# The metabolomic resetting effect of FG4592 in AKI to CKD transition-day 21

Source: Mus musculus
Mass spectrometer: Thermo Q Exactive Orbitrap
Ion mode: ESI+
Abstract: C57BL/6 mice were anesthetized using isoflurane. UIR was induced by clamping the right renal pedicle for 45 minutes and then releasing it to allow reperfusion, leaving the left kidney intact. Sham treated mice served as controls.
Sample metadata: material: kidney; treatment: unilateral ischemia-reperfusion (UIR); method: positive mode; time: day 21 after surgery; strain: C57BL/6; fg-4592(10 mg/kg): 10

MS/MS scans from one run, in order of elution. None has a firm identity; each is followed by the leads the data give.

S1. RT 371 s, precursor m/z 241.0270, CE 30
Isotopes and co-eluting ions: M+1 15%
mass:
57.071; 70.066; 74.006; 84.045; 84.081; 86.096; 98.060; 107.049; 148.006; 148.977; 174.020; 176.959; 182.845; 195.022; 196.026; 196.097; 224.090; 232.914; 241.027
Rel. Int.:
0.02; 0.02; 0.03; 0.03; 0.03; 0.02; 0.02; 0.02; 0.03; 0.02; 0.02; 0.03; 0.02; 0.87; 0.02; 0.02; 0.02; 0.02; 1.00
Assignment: Losses from the precursor: CH2O2 to 195.022. Formula candidates: C9H9N2O4S+, score 0.87. If right, neutral C9H8N2O4S, [M+H]+.

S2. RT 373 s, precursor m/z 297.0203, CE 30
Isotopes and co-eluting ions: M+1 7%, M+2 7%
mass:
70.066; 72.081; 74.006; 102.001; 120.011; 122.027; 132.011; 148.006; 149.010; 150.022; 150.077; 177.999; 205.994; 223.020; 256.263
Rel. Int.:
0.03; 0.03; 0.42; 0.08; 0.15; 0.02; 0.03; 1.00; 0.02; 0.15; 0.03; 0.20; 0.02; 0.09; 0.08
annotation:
-; -; C2H4NS+; C3H4NOS+; C3H6NO2S+; -; -; C4H6NO3S+; -; C4H8NO3S+; -; C5H8NO2S2+; -; C6H11N2O3S2+ loss of C2H2O3; -
Assignment: Tentatively O=CNC(CSSCC(NC=O)C(=O)O)C(=O)O (C8H12N2O6S2, [M+H]+). Class: Carboxylic acids and derivatives.
Candidates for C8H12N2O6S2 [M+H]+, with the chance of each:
50% O=CNC(CSSCC(NC=O)C(=O)O)C(=O)O
50% other

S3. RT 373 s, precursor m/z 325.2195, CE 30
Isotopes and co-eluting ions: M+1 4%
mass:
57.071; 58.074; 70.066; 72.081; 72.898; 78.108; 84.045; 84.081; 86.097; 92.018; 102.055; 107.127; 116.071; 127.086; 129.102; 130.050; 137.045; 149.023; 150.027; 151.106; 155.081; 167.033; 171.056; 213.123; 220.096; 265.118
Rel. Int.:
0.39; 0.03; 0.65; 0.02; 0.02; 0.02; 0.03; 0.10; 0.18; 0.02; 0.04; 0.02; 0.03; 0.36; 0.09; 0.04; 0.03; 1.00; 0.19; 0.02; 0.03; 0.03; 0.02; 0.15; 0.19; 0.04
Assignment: The ion is C18H30NO4+. The selected precursor is its M+1 isotope peak.
